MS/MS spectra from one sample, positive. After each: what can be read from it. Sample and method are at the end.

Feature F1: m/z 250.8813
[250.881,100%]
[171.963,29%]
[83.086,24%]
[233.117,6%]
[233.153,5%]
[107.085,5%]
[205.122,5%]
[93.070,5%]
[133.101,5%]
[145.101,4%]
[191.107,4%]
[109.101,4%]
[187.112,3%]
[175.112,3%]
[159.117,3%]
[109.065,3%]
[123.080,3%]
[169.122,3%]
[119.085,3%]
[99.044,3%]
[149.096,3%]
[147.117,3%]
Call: No confident match or formula. RT 384 s.

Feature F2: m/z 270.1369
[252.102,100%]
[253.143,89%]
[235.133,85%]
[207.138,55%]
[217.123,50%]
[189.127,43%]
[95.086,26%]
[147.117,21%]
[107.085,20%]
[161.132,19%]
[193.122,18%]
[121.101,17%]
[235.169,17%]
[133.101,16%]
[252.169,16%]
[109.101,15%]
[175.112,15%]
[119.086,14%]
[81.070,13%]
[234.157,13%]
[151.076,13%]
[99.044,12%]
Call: By mass alone: 161.132 C12H17+, 147.117 C11H15+, 133.101 C10H13+, 121.101 C9H13+, 119.086 C9H11+, 109.101 C8H13+, 107.085 C8H11+, 95.086 C7H11+, 81.070 C6H9+. RT 438 s.

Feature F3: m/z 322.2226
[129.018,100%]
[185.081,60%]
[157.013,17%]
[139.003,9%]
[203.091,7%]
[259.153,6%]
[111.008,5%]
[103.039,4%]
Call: No annotation. RT 524 s.

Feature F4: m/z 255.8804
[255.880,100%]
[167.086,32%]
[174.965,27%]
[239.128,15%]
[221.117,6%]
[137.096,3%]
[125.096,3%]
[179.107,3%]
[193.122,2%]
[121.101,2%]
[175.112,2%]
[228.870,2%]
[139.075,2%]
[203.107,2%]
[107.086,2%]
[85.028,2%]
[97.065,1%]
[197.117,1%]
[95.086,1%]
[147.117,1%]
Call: Not annotated. RT 378 s.

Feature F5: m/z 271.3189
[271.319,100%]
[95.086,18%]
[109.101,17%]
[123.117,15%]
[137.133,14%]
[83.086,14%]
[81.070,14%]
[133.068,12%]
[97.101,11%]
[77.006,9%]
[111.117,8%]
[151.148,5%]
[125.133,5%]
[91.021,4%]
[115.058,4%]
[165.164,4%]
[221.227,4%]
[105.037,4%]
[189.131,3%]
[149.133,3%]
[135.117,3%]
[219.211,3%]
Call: No confident match or formula. RT 616 s.

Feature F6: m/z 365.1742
[272.132,100%] [C13H22NO3S+ (loss of C2H7NO3)]
[347.162,100%]
[226.143,53%] [C12H20NO3+ (loss of C3H9NO3S)]
[151.112,41%] [C10H15O+]
[244.137,38%] [C12H22NO2S+ (loss of C3H7NO4)]
[228.160,34%] [C12H22NO3+ (loss of C3H7NO3S)]
[284.132,34%] [C14H22NO3S+ (loss of CH7NO3)]
[153.127,33%] [C10H17O+]
[81.068,32%]
[123.115,31%]
[155.089,28%] [C9H15S+]
[330.137,27%] [C15H24NO5S+ (loss of H2O + NH3)]
[258.116,22%] [C12H20NO3S+ (loss of C3H9NO3)]
[133.099,21%]
[220.028,19%] [C7H10NO5S+ (loss of C8H19NO)]
[120.009,19%]
[76.038,16%]
[226.125,16%]
[95.047,15%]
[93.068,14%]
[132.010,14%]
[121.099,13%]
Call: Likely formula C15H28N2O6S ([M+H]+, ion C15H29N2O6S+). (p = 0.82). RT 338 s.

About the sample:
Source given for the study: environmental samples
Instrument: Q Exactive
Study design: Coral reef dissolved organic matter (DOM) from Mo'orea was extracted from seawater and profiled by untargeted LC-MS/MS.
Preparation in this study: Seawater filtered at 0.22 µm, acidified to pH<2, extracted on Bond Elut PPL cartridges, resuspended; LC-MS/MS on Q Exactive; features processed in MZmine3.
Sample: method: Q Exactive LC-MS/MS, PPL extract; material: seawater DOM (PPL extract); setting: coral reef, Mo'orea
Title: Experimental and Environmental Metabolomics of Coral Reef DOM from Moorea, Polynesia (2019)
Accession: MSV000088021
